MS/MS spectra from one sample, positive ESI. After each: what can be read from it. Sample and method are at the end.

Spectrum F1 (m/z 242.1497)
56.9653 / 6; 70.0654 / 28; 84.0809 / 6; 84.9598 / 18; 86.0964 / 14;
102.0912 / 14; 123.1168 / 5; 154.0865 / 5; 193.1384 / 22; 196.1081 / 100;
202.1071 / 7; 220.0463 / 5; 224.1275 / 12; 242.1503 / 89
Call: Tentative composition C11H20N3O3+. Confidence 0.58. Observed at 137 s.
Peak formulas, by exact mass: 70.0654 C4H8N+ (loss of C7H12N2O3); 84.0809 C5H10N+ (loss of C6H10N2O3); 86.0964 C5H12N+ (loss of C6H8N2O3); 102.0912 C5H12NO+ (loss of C6H8N2O2); 123.1168 C9H15+ (loss of C2H5N3O3); 154.0865 C8H12NO2+ (loss of C3H8N2O); 196.1081 C9H14N3O2+ (loss of C2H6O); 242.1503 C11H20N3O3+ (precursor)

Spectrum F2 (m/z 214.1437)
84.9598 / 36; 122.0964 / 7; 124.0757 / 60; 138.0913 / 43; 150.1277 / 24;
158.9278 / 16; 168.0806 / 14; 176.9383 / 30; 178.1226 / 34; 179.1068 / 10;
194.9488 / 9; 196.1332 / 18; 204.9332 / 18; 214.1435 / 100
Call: Ion C11H20NO3+, likely [M+H]+ of C11H19NO3; structure open. Confidence 0.85. Observed at 138 s.
Peak formulas, by exact mass: 122.0964 C8H12N+ (loss of C3H8O3); 124.0757 C7H10NO+ (loss of C4H10O2); 138.0913 C8H12NO+ (loss of C3H8O2); 150.1277 C10H16N+ (loss of CH2O2 + H2O); 178.1226 C11H16NO+ (loss of 2 H2O); 179.1068 C11H15O2+ (loss of H2O + NH3); 196.1332 C11H18NO2+ (loss of H2O); 214.1435 C11H20NO3+ (precursor)

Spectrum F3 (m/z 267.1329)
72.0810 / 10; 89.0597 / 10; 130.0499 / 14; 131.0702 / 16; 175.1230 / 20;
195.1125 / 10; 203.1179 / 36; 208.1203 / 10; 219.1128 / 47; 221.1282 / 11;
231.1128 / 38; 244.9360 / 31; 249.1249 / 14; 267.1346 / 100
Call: Tentative composition C13H19N2O4+. A better scan would help confirm this. Confidence 0.76. Observed at 139 s.
Peak formulas, by exact mass: 72.0810 C4H10N+ (loss of C9H9NO4); 89.0597 C4H9O2+ (loss of C9H10N2O2); 130.0499 C5H8NO3+ (loss of C8H11NO); 131.0702 C6H11O3+ (loss of C7H8N2O); 175.1230 C11H15N2+ (loss of C2H4O4); 195.1125 C10H15N2O2+ (loss of C3H4O2); 203.1179 C12H15N2O+ (loss of CH2O2 + H2O); 208.1203 C11H16N2O2+•; 219.1128 C12H15N2O2+ (loss of CH4O2); 221.1282 C12H17N2O2+ (loss of CH2O2); 231.1128 C13H15N2O2+ (loss of 2 H2O); 267.1346 C13H19N2O4+ (precursor)

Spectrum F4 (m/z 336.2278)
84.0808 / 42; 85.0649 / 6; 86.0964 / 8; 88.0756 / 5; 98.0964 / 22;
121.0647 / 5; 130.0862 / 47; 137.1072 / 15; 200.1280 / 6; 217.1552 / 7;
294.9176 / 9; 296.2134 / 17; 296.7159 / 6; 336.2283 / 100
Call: Ion C18H30N3O3+, likely [M+H]+ of C18H29N3O3; structure open. A better scan would help confirm this. Confidence 0.84. Observed at 140 s.
Structure candidates for C18H29N3O3 [M+H]+, most likely first: CC(=O)NCCCCNCCCNC(=O)CCc1ccc(O)cc1 (in silico), p=0.16; none of these, p=0.84
Peak formulas, by exact mass: 84.0808 C5H10N+; 85.0649 C5H9O+; 86.0964 C5H12N+; 88.0756 C4H10NO+; 98.0964 C6H12N+; 121.0647 C8H9O+; 130.0862 C6H12NO2+; 137.1072 C8H13N2+ (loss of C10H17NO3); 200.1280 C10H18NO3+ (loss of C8H12N2); 217.1552 C10H21N2O3+ (loss of C8H9N); 336.2283 C18H30N3O3+ (precursor)

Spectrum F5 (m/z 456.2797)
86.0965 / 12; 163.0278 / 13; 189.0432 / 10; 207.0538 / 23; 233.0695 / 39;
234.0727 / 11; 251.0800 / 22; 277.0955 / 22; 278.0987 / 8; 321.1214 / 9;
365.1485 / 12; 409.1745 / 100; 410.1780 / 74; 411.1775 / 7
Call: Tentative composition C20H42NO10+. This ion alone may not settle the call. Some main peaks are unassigned, so the spectrum may be mixed. Observed at 141 s.

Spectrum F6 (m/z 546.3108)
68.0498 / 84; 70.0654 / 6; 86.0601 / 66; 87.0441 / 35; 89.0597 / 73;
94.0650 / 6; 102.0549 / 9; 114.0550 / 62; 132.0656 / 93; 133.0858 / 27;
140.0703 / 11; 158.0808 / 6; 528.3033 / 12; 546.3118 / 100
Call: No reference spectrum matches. Ranked ion formulas (unconfirmed): C23H48NO13+ (98% of fragment height). Fragments with one fitting formula: 132.0656 C5H10NO3+, 114.0550 C5H8NO2+, 102.0549 C4H8NO2+, 94.0650 C6H8N+, 89.0597 C4H9O2+, 87.0441 C4H7O2+, 86.0601 C4H8NO+, 70.0654 C4H8N+, 68.0498 C4H6N+. Possible markers: 89.0597 (polyethylene glycol unit). Observed at 147 s.

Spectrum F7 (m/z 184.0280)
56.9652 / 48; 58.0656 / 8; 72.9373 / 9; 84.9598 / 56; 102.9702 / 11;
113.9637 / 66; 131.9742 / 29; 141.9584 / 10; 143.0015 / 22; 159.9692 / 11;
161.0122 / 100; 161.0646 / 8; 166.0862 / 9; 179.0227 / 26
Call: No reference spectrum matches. No confident formula. Fragments with one fitting formula: 58.0656 C3H8N+. Observed at 148 s.

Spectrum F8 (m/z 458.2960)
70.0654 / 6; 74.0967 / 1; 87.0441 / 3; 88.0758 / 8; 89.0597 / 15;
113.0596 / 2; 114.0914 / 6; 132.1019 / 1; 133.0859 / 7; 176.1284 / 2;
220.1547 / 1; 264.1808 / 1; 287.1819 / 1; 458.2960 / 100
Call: Tentative composition C20H44NO10+. Confidence 0.51. Observed at 149 s.
Structure candidates for C20H43NO10 [M+H]+, most likely first: NCCOCCOCCOCCOCCOCCOCCOCCOCCOCCO, p=0.11; OCCOCCOCCOCCNCCOCCOCCOCCOCCOCCO, p=0.07; none of these, p=0.82
Peak formulas, by exact mass: 70.0654 C4H8N+; 74.0967 C4H12N+; 87.0441 C4H7O2+; 88.0758 C4H10NO+; 89.0597 C4H9O2+; 113.0596 C6H9O2+; 114.0914 C6H12NO+; 132.1019 C6H14NO2+; 176.1284 C8H18NO3+; 220.1547 C10H22NO4+; 264.1808 C12H26NO5+ (loss of C8H18O5); 458.2960 C20H44NO10+ (precursor)

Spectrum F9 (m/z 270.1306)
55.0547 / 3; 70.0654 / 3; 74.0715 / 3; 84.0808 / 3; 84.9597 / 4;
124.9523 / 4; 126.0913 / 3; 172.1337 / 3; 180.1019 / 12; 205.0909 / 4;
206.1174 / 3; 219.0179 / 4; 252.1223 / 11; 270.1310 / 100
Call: Tentative composition C11H21NNaO5+. This ion alone may not settle the call. Confidence 0.85. Observed at 149 s.
Peak formulas, by exact mass: 55.0547 C4H7+; 70.0654 C4H8N+; 84.0808 C5H10N+ (loss of C6H11NaO5); 126.0913 C7H12NO+ (loss of C4H9NaO4); 172.1337 C9H18NO2+ (loss of C2H3NaO3); 180.1019 C10H14NO2+ (loss of CH7NaO3); 270.1310 C11H21NNaO5+ (precursor)

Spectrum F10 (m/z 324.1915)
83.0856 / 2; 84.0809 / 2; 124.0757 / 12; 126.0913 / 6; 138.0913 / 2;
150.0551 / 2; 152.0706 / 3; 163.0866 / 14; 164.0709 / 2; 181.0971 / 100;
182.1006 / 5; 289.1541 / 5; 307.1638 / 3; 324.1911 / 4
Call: Ion formula C16H26N3O4+; adduct and structure open. A better scan would help confirm this. Confidence 0.97. Observed at 150 s.
Peak formulas, by exact mass: 124.0757 C7H10NO+; 126.0913 C7H12NO+ (loss of C9H14N2O3); 163.0866 C9H11N2O+ (loss of C7H15NO3); 181.0971 C9H13N2O2+ (loss of C7H13NO2); 289.1541 C16H21N2O3+ (loss of H2O + NH3); 324.1911 C16H26N3O4+ (precursor)

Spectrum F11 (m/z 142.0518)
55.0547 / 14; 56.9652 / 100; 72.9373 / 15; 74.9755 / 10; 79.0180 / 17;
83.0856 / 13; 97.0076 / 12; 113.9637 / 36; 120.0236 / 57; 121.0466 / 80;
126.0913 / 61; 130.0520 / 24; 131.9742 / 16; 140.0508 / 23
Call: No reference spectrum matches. No confident formula. Fragments with one fitting formula: 79.0180 C5H3O+, 55.0547 C4H7+. Observed at 153 s.

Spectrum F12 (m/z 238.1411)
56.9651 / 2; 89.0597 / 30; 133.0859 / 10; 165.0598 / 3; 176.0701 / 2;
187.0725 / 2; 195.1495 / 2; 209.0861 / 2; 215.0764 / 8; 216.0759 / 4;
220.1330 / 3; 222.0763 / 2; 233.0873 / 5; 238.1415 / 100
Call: Tentative composition C11H21NNaO3+. Confidence 0.71. Observed at 156 s.

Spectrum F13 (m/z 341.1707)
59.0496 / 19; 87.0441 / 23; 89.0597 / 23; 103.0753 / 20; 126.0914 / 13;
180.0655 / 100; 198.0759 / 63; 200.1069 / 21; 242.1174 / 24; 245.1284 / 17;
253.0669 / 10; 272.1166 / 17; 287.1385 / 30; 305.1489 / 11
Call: Tentative composition C16H25N2O6+. Confidence 0.77. Observed at 156 s.
Peak formulas, by exact mass: 59.0496 C3H7O+; 87.0441 C4H7O2+; 89.0597 C4H9O2+; 103.0753 C5H11O2+; 126.0914 C7H12NO+; 180.0655 C9H10NO3+ (loss of C7H15NO3); 198.0759 C9H12NO4+ (loss of C7H13NO2); 200.1069 C13H14NO+ (loss of C3H11NO5); 242.1174 C15H16NO2+ (loss of CH9NO4); 245.1284 C14H17N2O2+ (loss of C2H8O4); 272.1166 C15H16N2O3+•; 287.1385 C16H19N2O3+ (loss of 3 H2O); 305.1489 C16H21N2O4+ (loss of 2 H2O)

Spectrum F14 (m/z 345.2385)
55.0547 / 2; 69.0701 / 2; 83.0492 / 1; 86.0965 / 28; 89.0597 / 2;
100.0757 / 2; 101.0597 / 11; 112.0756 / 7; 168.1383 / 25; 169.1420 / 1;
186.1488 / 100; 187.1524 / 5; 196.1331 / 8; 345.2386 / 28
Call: Ion C17H33N2O5+, likely [M+H]+ of C17H32N2O5; structure open. Class: Carboxylic acids and derivatives. Confidence 0.79. Observed at 157 s.
Peak formulas, by exact mass: 86.0965 C5H12N+; 101.0597 C5H9O2+; 112.0756 C6H10NO+; 168.1383 C10H18NO+ (loss of C7H15NO4); 186.1488 C10H20NO2+ (loss of C7H13NO3); 196.1331 C11H18NO2+ (loss of C6H15NO3); 345.2386 C17H33N2O5+ (precursor)

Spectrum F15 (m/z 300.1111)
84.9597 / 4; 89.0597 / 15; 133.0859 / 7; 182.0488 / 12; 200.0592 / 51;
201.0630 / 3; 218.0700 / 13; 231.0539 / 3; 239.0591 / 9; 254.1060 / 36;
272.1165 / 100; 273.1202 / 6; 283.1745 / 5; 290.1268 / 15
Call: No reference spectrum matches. Ranked ion formulas (unconfirmed): C10H22NO7S+ (68% of fragment height). Neutral losses: CO to 272.1165, CH2O2 to 254.1060. Fragments with one fitting formula: 89.0597 C4H9O2+. Possible markers: 89.0597 (polyethylene glycol unit). Observed at 158 s.

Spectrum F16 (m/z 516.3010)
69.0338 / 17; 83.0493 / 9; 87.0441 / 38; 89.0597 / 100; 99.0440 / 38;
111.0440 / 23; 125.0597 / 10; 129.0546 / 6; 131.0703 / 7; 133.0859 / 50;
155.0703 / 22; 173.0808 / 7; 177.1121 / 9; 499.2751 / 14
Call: Tentative composition C22H46NO12+. Confidence 0.69. Observed at 161 s.
Structure candidates for C22H42O12 [M+NH4]+, most likely first: OCCOCCOCCOCCOC1COC2C(OCCOCCOCCOCCO)COC12, p=0.28; O=C(CCCCC(=O)OCCOCCOCCOCCO)OCCOCCOCCOCCO, p=0.06; OCCOCCOCCOCCOCCOC1COC2C(OCCOCCOCCO)COC12 (in silico), p=0.03; none of these, p=0.63
Peak formulas, by exact mass: 69.0338 C4H5O+; 83.0493 C5H7O+; 87.0441 C4H7O2+; 89.0597 C4H9O2+; 99.0440 C5H7O2+; 111.0440 C6H7O2+; 125.0597 C7H9O2+; 129.0546 C6H9O3+; 131.0703 C6H11O3+; 155.0703 C8H11O3+; 173.0808 C8H13O4+; 177.1121 C8H17O4+; 499.2751 C22H43O12+ (loss of NH3)

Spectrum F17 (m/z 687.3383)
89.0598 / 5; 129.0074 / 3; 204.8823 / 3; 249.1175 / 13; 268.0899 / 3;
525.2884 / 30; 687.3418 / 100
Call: Ion C28H56NaO17+, likely [M+Na]+ of C28H56O17; structure open. Class: Organooxygen compounds. This ion alone may not settle the call. Confidence 0.83. Observed at 162 s.
Peak formulas, by exact mass: 89.0598 C4H9O2+; 525.2884 C22H46NaO12+ (loss of C6H10O5); 687.3418 C28H56NaO17+ (precursor)

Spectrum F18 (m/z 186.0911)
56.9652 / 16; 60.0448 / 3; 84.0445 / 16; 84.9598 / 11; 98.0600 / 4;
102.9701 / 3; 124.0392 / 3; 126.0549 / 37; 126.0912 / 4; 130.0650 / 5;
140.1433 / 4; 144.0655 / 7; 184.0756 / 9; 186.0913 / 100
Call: Ion formula C12H12NO+; adduct and structure open. May be an in-source fragment. Observed at 165 s.

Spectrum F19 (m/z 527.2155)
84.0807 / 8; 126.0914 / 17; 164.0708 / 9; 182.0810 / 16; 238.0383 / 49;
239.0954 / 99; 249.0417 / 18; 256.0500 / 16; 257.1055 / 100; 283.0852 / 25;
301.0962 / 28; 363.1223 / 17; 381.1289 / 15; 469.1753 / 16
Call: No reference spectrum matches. No confident formula. Fragments with one fitting formula: 126.0914 C7H12NO+, 84.0807 C5H10N+. Observed at 166 s.

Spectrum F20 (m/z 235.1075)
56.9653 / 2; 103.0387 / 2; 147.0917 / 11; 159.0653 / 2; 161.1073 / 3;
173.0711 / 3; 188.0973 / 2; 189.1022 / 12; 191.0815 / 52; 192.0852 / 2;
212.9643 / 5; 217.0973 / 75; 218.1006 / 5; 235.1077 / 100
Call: [M+H]+ of C12H14N2O3; best candidate, uncertain: 4-(2-hydroxyethyl)-6,7-dimethyl-1H-quinoxaline-2,3-dione, Cc1cc2[nH]c(=O)c(=O)n(CCO)c2cc1C. Confidence 0.56. Observed at 170 s.
Structure candidates for C12H14N2O3 [M+H]+, most likely first: 4-(2-hydroxyethyl)-6,7-dimethyl-1H-quinoxaline-2,3-dione, Cc1cc2[nH]c(=O)c(=O)n(CCO)c2cc1C, p=0.56; none of these, p=0.44
Peak formulas, by exact mass: 147.0917 C9H11N2+ (loss of C3H4O3); 161.1073 C10H13N2+ (loss of C2H2O3); 173.0711 C10H9N2O+ (loss of C2H6O2); 189.1022 C11H13N2O+ (loss of CH2O2); 191.0815 C10H11N2O2+ (loss of C2H4O); 217.0973 C12H13N2O2+ (loss of H2O); 235.1077 C12H15N2O3+ (precursor)

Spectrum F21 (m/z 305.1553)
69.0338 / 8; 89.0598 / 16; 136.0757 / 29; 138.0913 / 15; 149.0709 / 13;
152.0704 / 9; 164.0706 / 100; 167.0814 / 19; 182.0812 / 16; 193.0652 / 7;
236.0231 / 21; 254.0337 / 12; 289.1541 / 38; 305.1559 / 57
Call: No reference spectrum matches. No confident formula. Fragments with one fitting formula: 89.0598 C4H9O2+, 69.0338 C4H5O+. Possible markers: 89.0598 (polyethylene glycol unit). Observed at 175 s.

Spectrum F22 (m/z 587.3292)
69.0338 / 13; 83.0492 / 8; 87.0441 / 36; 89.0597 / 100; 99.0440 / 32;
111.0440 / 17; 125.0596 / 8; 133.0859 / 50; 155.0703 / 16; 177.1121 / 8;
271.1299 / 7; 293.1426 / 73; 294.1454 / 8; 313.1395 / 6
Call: Ion C26H51O14+, likely [M+H]+ of C26H50O14; structure open. Confidence 0.87. Observed at 175 s.
Structure candidates for C26H50O14 [M+H]+, most likely first: OCCOCCOCCOCCOCCOC1COC2C(OCCOCCOCCOCCOCCO)COC12 (in silico), p=0.09; O=C(CCCCC(=O)OCCOCCOCCOCCOCCO)OCCOCCOCCOCCOCCO (in silico), p=0.04; none of these, p=0.87
Peak formulas, by exact mass: 69.0338 C4H5O+; 83.0492 C5H7O+; 87.0441 C4H7O2+; 89.0597 C4H9O2+; 99.0440 C5H7O2+; 111.0440 C6H7O2+; 125.0596 C7H9O2+; 155.0703 C8H11O3+; 177.1121 C8H17O4+

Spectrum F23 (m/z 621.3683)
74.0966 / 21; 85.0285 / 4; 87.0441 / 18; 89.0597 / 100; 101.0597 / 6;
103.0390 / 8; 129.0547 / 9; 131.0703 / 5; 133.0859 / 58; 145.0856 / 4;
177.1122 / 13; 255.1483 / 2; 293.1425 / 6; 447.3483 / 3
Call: Tentative composition C27H57O15+. Confidence 0.89. Observed at 176 s.
Peak formulas, by exact mass: 85.0285 C4H5O2+; 87.0441 C4H7O2+; 89.0597 C4H9O2+; 101.0597 C5H9O2+; 103.0390 C4H7O3+; 129.0547 C6H9O3+; 131.0703 C6H11O3+; 177.1122 C8H17O4+

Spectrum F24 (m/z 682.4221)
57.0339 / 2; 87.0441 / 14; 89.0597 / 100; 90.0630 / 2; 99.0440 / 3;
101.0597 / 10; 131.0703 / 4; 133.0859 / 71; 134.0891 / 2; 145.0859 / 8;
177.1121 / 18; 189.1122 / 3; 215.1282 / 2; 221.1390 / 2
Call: Ion C29H64NO16+, likely [M+NH4]+ of C29H60O16; structure open. Confidence 0.79. Observed at 180 s.
Structure candidates for C29H60O16 [M+NH4]+, most likely first: OCCOCCOCCOCCOCCOCCOCCOCC(O)COCCOCCOCCOCCOCCOCCO (in silico), p=0.09; COC(O)COCCOCCOCCOCCOCCOCCOCCOCCOCCOCCOCCOCCOCCO, p=0.05; OCCOCCOCCOCCOCCOCCOCC(O)CC(O)COCCOCCOCCOCCOCCOCCO (in silico), p=0.03; none of these, p=0.83
Peak formulas, by exact mass: 87.0441 C4H7O2+; 89.0597 C4H9O2+; 101.0597 C5H9O2+; 145.0859 C7H13O3+; 177.1121 C8H17O4+

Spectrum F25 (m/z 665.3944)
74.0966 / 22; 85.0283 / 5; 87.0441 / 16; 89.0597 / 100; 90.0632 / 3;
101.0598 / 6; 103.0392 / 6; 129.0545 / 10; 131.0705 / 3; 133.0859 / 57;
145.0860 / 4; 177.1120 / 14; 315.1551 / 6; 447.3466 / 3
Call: Tentative composition C29H61O16+. Confidence 0.56. Observed at 181 s.
Structure candidates for C29H60O16 [M+H]+, most likely first: OCCOCCOCCOCCOCCOCCOCCOCC(O)COCCOCCOCCOCCOCCOCCO (in silico), p=0.05; OCCOCCOCCOCCOCCOCCOCCOCCOCCOCCOCCOCCOCCOCC(O)CO (in silico), p=0.03; OCCOCCOCCOCCOCCOCCOCCOCOCCOCCOCCOCCOCCOCCOCCO (in silico), p=0.03; none of these, p=0.89
Peak formulas, by exact mass: 85.0283 C4H5O2+; 87.0441 C4H7O2+; 89.0597 C4H9O2+; 101.0598 C5H9O2+; 103.0392 C4H7O3+; 129.0545 C6H9O3+; 177.1120 C8H17O4+

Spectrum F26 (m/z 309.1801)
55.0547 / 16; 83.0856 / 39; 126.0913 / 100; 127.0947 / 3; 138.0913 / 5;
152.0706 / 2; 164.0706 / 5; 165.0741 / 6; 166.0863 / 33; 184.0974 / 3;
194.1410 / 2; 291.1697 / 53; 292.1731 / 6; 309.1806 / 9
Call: Ion C16H25N2O4+, likely [M+H]+ of C16H24N2O4; structure open. Class: Carboxylic acids and derivatives. A better scan would help confirm this. Confidence 0.84. Observed at 184 s.
Structure candidates for C16H24N2O4 [M+H]+, most likely first: COC(=O)C(CC(C)C)NC(=O)C(N)Cc1ccc(O)cc1 (in silico), p=0.17; none of these, p=0.83
Peak formulas, by exact mass: 55.0547 C4H7+; 83.0856 C6H11+; 126.0913 C7H12NO+ (loss of C9H13NO3); 138.0913 C8H12NO+ (loss of C8H13NO3); 164.0706 C9H10NO2+ (loss of C7H15NO2); 166.0863 C9H12NO2+ (loss of C7H13NO2); 291.1697 C16H23N2O3+ (loss of H2O); 309.1806 C16H25N2O4+ (precursor)

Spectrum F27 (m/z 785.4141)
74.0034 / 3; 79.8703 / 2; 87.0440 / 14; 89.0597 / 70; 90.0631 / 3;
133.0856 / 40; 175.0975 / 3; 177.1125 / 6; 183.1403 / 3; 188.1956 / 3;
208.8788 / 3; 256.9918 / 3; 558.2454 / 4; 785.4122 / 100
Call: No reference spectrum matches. No confident formula. Fragments with one fitting formula: 89.0597 C4H9O2+, 87.0440 C4H7O2+. Possible markers: 89.0597 (polyethylene glycol unit). Observed at 193 s.

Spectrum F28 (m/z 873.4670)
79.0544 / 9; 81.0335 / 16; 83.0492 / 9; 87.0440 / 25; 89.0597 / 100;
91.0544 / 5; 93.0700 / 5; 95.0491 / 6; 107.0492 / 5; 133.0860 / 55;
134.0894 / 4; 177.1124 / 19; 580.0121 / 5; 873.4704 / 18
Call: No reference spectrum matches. No confident formula. Fragments with one fitting formula: 95.0491 C6H7O+, 93.0700 C7H9+, 89.0597 C4H9O2+, 87.0440 C4H7O2+, 83.0492 C5H7O+, 81.0335 C5H5O+, 79.0544 C6H7+. Possible markers: 89.0597 (polyethylene glycol unit). Observed at 202 s.

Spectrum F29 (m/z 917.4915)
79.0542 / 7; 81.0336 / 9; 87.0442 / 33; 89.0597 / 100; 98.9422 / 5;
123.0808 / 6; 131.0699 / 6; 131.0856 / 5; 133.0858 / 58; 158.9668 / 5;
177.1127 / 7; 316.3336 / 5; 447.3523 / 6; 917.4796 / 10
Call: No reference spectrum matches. No confident formula. Fragments with one fitting formula: 123.0808 C8H11O+, 89.0597 C4H9O2+, 87.0442 C4H7O2+, 81.0336 C5H5O+, 79.0542 C6H7+. Possible markers: 89.0597 (polyethylene glycol unit). Observed at 204 s.

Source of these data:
Source: Homo sapiens
Mass spectrometer: Q Exactive
Study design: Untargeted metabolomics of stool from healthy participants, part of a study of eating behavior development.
Material: stool
Method: C18 RP-UHPLC, Q Exactive, positive mode
Clinical group: healthy
Extract: ethanol-water (9:1)
Dataset: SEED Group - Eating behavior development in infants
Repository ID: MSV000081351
